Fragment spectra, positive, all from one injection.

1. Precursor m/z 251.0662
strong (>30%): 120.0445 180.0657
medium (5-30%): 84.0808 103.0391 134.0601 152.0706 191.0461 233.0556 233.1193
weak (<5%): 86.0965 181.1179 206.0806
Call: Tentative composition C11H11N2O5+. Elutes at 2.1 min.
Fragment ions: 103.0391 = C4H7O3+; 120.0445 = C7H6NO+; 134.0601 = C8H8NO+; 152.0706 = C8H10NO2+ (C3HNO3 lost); 180.0657 = C9H10NO3+ (C2HNO2 lost); 191.0461 = C9H7N2O3+ (C2H4O2 lost); 233.0556 = C11H9N2O4+ (H2O lost)

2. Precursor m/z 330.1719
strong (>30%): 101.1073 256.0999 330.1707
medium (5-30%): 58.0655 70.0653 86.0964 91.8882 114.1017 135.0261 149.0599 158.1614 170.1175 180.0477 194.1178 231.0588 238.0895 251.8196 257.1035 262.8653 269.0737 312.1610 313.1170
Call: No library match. Formula: undetermined. Mass differences fit H2O to 312.1610. By mass alone: 170.1175 C9H16NO2+, 101.1073 C5H13N2+, 86.0964 C5H12N+, 70.0653 C4H8N+, 58.0655 C3H8N+. Elutes at 2.2 min.

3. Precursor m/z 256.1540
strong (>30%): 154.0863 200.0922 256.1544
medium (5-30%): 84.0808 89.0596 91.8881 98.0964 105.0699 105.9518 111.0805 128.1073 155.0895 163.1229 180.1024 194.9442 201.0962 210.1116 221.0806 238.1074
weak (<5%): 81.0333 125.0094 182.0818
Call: Tentative composition C13H22NO4+. Elutes at 2.2 min.
Ranked candidates for C13H21NO4 [M+H]+: diethyl 2-(1-cyano-3-methylbutyl)propanedioate, CCOC(=O)C(C(=O)OCC)C(C#N)CC(C)C, p=0.24; CC(C)(C)OC(=O)C1CC2(CC2)CNC1C(=O)O, p=0.05; something else, p=0.71
Fragment ions: 81.0333 = C5H5O+; 84.0808 = C5H10N+; 89.0596 = C4H9O2+; 98.0964 = C6H12N+; 105.0699 = C8H9+; 111.0805 = C7H11O+; 128.1073 = C7H14NO+; 154.0863 = C8H12NO2+; 180.1024 = C10H14NO2+ (C3H8O2 lost); 182.0818 = C9H12NO3+ (C4H10O lost); 200.0922 = C9H14NO4+ (C4H8 lost); 210.1116 = C11H16NO3+ (C2H6O lost); 256.1544 = C13H22NO4+ precursor

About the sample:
Species: Homo sapiens
Mass spectrometer: Q Exactive
Study design: Stool metabolomics of people with schizophrenia in an aging study, measured by untargeted LC-MS in positive mode across two plates.
Clinical group: schizophrenia
Material: stool
Method: positive mode, Q Exactive
Title: Schizophrenia and aging study
